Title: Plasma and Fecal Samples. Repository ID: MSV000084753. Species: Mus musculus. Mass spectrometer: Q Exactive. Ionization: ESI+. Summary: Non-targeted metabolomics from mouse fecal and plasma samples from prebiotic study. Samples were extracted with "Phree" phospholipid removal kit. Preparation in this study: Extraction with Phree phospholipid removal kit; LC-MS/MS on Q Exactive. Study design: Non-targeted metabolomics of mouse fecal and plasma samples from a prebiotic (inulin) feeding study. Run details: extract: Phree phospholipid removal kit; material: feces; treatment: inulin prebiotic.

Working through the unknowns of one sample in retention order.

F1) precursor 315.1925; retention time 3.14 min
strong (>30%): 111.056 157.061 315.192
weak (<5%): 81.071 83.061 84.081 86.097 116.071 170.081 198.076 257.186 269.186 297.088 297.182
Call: Ion formula probably C15H27N2O5+. A better scan would help confirm this. Estimated probability 0.65.
Annotated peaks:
- m/z 86.097 C5H12N+
- m/z 111.056 C5H7N2O+
- m/z 116.071 C5H10NO2+
- m/z 157.061 C6H9N2O3+
- m/z 170.081 C8H12NO3+
- m/z 198.076 C9H12NO4+
- m/z 257.186 C13H25N2O3+ loss of C2H2O2
- m/z 269.186 C14H25N2O3+ loss of CH2O2
- m/z 315.192 C15H27N2O5+ precursor

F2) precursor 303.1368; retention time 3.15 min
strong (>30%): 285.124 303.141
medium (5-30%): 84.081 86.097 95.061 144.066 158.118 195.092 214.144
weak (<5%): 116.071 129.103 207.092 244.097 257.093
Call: Low-mass fragments fit 144.066 C6H10NO3+, 129.103 C6H13N2O+, 116.071 C5H10NO2+, 95.061 C5H7N2+, 86.097 C5H12N+, 84.081 C5H10N+.

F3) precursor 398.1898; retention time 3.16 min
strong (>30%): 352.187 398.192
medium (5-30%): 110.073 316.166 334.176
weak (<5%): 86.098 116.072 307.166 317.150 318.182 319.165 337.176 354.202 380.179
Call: Ion formula probably C18H28N3O7+. Estimated probability 0.64.
Annotated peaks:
- m/z 316.166 C17H22N3O3+ loss of CH6O4
- m/z 317.150 C17H21N2O4+ loss of CH7NO3
- m/z 319.165 C17H23N2O4+ loss of CH5NO3
- m/z 334.176 C17H24N3O4+ loss of CH2O2 + H2O
- m/z 337.176 C17H25N2O5+ loss of CH3NO2
- m/z 352.187 C17H26N3O5+ loss of CH2O2
- m/z 398.192 C18H28N3O7+ precursor

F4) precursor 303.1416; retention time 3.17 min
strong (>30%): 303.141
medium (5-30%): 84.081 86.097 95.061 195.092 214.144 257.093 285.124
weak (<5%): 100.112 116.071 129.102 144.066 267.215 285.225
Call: Low-mass fragments fit 144.066 C6H10NO3+, 116.071 C5H10NO2+, 100.112 C6H14N+, 95.061 C5H7N2+, 86.097 C5H12N+, 84.081 C5H10N+. Often a marker: 86.097 (leucine or isoleucine immonium), 84.081 (lysine or pipecolate immonium); isomers are possible.

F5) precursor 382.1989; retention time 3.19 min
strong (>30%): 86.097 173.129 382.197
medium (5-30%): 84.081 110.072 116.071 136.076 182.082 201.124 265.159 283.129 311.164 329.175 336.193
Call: Ion formula probably C18H28N3O6+. A better scan would help confirm this. Estimated probability 0.72.
Annotated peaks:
- m/z 84.081 C5H10N+
- m/z 86.097 C5H12N+
- m/z 110.072 C5H8N3+
- m/z 116.071 C5H10NO2+
- m/z 136.076 C8H10NO+
- m/z 173.129 C8H17N2O2+
- m/z 182.082 C9H12NO3+
- m/z 201.124 C9H17N2O3+
- m/z 265.159 C17H19N3+•
- m/z 283.129 C13H19N2O5+ loss of C5H9NO
- m/z 311.164 C18H21N3O2+•
- m/z 329.175 C18H23N3O3+•
- m/z 336.193 C17H26N3O4+ loss of CH2O2
- m/z 382.197 C18H28N3O6+ precursor
Ranked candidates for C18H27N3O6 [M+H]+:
- Ser-Ile-Tyr, CCC(C)C(NC(=O)C(N)CO)C(=O)NC(Cc1ccc(O)cc1)C(=O)O: 0.09
- Ser-Leu-Tyr, CC(C)CC(NC(=O)C(N)CO)C(=O)NC(Cc1ccc(O)cc1)C(=O)O: 0.08
- Ile-Ser-Tyr, CCC(C)C(N)C(=O)NC(CO)C(=O)NC(Cc1ccc(O)cc1)C(=O)O: 0.08
- Leu-Ser-Tyr, CC(C)CC(N)C(=O)NC(CO)C(=O)NC(Cc1ccc(O)cc1)C(=O)O: 0.03
- Thr-Val-Tyr, CC(C)C(NC(=O)C(N)C(C)O)C(=O)NC(Cc1ccc(O)cc1)C(=O)O: 0.03
- not listed: 0.69

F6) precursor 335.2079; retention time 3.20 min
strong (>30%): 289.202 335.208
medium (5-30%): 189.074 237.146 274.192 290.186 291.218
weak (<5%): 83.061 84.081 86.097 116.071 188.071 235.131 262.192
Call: Ranked ion formulas (unconfirmed): C17H27N4O3+ (73% of fragment height); C16H31O7+ (27% of fragment height). If right, neutral C17H26N4O3, [M+H]+. Under C17H27N4O3+: fragment formulas: 291.218 C16H27N4O+, 290.186 C16H24N3O2+, 289.202 C16H25N4O+, 274.192 C16H24N3O+, 262.192 C15H24N3O+, 188.071 C11H10NO2+, 116.071 C5H10NO2+. Precursor loses CH2O2 to 289.202.

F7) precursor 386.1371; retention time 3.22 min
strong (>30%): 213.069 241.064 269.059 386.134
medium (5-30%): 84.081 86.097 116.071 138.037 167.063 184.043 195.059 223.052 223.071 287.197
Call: Ranked ion formulas (unconfirmed): C16H24N3O6S+ (91% of fragment height). Low-mass fragments fit 116.071 C5H10NO2+, 86.097 C5H12N+, 84.081 C5H10N+. Often a marker: 86.097 (leucine or isoleucine immonium); isomers are possible.

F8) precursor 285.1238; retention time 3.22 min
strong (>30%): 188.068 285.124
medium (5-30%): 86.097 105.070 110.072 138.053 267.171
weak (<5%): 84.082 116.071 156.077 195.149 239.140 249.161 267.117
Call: Composition C16H17N2O3+; not identified further. A better scan would help confirm this.

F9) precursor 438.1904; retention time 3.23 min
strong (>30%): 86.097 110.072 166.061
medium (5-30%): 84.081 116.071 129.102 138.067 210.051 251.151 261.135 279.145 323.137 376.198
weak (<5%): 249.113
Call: Low-mass fragments fit 116.071 C5H10NO2+, 86.097 C5H12N+, 84.081 C5H10N+. Often a marker: 86.097 (leucine or isoleucine immonium); isomers are possible.

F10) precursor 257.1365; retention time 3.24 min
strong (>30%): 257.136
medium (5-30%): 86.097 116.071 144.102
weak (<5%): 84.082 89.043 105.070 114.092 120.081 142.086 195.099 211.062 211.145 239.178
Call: Low-mass fragments fit 120.081 C8H10N+, 114.092 C6H12NO+, 105.070 C8H9+, 86.097 C5H12N+, 84.082 C5H10N+. Often a marker: 120.081 (phenylalanine immonium), 86.097 (leucine or isoleucine immonium), 84.082 (lysine or pipecolate immonium); isomers are possible.

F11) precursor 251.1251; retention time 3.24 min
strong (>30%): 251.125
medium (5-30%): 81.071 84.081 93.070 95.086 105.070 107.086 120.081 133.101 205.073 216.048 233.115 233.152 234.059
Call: Precursor loses H2O to 233.115. Low-mass fragments fit 107.086 C8H11+, 95.086 C7H11+, 93.070 C7H9+, 84.081 C5H10N+, 81.071 C6H9+. Often a marker: 84.081 (lysine or pipecolate immonium); isomers are possible.

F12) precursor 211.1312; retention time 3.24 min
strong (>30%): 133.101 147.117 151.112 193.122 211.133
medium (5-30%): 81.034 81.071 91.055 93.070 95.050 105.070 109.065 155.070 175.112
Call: Precursor loses H2O to 193.122. Low-mass fragments fit 147.117 C11H15+, 133.101 C10H13+.

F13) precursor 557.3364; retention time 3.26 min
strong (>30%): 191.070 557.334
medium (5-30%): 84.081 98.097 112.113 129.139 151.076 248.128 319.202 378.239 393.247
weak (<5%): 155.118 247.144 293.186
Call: Ion formula probably C30H45N4O6+. Estimated probability 0.56.
Annotated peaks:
- m/z 84.081 C5H10N+
- m/z 98.097 C6H12N+
- m/z 112.113 C7H14N+
- m/z 129.139 C7H17N2+
- m/z 151.076 C9H11O2+
- m/z 155.118 C8H15N2O+
- m/z 191.070 C11H11O3+
- m/z 247.144 C14H19N2O2+
- m/z 248.128 C14H18NO3+
- m/z 293.186 C16H25N2O3+
- m/z 319.202 C18H27N2O3+
- m/z 378.239 C20H32N3O4+
- m/z 393.247 C29H31N+•
- m/z 557.334 C30H45N4O6+ precursor

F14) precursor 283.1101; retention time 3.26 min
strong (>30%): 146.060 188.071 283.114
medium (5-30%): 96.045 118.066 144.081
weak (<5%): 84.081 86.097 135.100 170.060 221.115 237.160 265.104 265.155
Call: Ranked ion formulas (unconfirmed): C13H19N2O3S+ (82% of fragment height). Low-mass fragments fit 144.081 C10H10N+, 118.066 C8H8N+, 96.045 C5H6NO+.

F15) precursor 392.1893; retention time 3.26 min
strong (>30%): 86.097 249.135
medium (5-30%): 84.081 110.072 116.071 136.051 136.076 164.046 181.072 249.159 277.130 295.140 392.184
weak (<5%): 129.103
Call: Low-mass fragments fit 136.076 C8H10NO+, 116.071 C5H10NO2+, 86.097 C5H12N+, 84.081 C5H10N+. Often a marker: 86.097 (leucine or isoleucine immonium); isomers are possible.
